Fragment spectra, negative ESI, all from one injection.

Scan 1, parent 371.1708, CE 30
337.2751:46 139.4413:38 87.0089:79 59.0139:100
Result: Tentative composition C18H27O8-. The spectrum may be mixed. Observed at 4.1 min.
Peak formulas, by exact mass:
- 59.0139: C2H3O2-
- 87.0089: C3H3O3-

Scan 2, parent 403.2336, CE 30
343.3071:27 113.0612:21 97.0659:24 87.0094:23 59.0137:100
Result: The ion is C20H35O8-. A better scan would help confirm this. The spectrum may be mixed. Observed at 4.1 min.
Peak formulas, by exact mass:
- 59.0137: C2H3O2-
- 87.0094: C3H3O3-
- 97.0659: C6H9O-
- 113.0612: C6H9O2-

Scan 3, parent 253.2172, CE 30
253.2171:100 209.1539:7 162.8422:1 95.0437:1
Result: Likely formula C16H30O2 ([M-H]-, ion C16H29O2-). Observed at 4.1 min.
Peak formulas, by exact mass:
- 209.1539: C13H21O2-
- 253.2171: precursor

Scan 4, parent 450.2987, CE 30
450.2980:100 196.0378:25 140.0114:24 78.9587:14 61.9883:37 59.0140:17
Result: The ion is C22H45NO6P-. Likely class: Glycerophospholipids. A better scan would help confirm this. Observed at 4.1 min.
Peak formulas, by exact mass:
- 59.0140: C2H3O2-
- 78.9587: O3P-
- 140.0114: C2H7NO4P-
- 196.0378: C5H11NO5P-
- 450.2980: precursor

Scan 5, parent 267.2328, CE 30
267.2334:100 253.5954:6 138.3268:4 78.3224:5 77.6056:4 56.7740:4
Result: The ion is C17H31O2-. A better scan would help confirm this. Observed at 4.1 min.

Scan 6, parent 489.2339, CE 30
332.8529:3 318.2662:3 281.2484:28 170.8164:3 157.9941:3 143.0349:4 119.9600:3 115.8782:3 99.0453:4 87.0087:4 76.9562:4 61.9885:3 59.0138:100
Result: Tentative composition C23H37O11-. A better scan would help confirm this. The spectrum may be mixed. Observed at 4.1 min.
Peak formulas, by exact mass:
- 59.0138: C2H3O2-
- 87.0087: C3H3O3-
- 99.0453: C5H7O2-
- 281.2484: C18H33O2-

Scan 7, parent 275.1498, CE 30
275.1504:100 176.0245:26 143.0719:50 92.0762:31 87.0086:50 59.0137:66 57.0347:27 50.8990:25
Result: Tentative composition C13H23O6-. Observed at 4.1 min.
Peak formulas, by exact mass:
- 57.0347: C3H5O-
- 59.0137: C2H3O2-
- 87.0086: C3H3O3-
- 143.0719: C7H11O3-
- 275.1504: precursor

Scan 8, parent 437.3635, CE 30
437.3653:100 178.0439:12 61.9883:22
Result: Tentative composition C27H49O4-. This ion alone may not settle the call. The spectrum may be mixed. Observed at 4.1 min.

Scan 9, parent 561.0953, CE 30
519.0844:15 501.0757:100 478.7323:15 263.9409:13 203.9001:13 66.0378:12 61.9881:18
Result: Neutral losses: C2H2O to 519.0844, C2H4O2 to 501.0757. Observed at 4.1 min.

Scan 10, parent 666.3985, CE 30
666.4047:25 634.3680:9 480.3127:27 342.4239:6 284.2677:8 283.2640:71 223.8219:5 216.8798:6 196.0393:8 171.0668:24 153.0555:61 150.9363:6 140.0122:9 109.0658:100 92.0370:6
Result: Not annotated. Observed at 4.1 min.

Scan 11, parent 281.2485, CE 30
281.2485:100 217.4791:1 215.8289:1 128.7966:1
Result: Tentative composition C18H33O2-. A better scan would help confirm this. Observed at 4.1 min.

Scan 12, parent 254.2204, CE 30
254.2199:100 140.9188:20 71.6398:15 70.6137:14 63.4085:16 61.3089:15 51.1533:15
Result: Tentative composition C16H29O2-. What was isolated is the M+1 isotope of that ion. Observed at 4.1 min.

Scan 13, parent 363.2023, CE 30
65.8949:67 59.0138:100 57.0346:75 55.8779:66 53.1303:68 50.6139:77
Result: Tentative composition C17H31O8-. Some main peaks are unassigned, so the spectrum may be mixed. Observed at 4.1 min.

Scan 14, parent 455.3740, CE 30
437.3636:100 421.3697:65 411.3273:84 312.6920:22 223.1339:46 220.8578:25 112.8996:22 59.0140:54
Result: The ion is C27H51O5-. The spectrum may be mixed. Observed at 4.1 min.

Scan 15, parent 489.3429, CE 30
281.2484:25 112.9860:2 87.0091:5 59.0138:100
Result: Tentative composition C26H49O8-. A better scan would help confirm this. Observed at 4.1 min.
Peak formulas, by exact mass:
- 59.0138: C2H3O2-
- 87.0091: C3H3O3-
- 281.2484: C18H33O2-

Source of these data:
Species: Caenorhabditis elegans
Acquired on: Thermo Orbitrap ID-X Tribrid
Material: whole worms (day 1 adults)
Medium: NGM plates with OP50, 51 mM NaCl
Genotype: osm-8(dr170) mutant
Method: negative mode lipidomics, C18
Time: day 1 adult
This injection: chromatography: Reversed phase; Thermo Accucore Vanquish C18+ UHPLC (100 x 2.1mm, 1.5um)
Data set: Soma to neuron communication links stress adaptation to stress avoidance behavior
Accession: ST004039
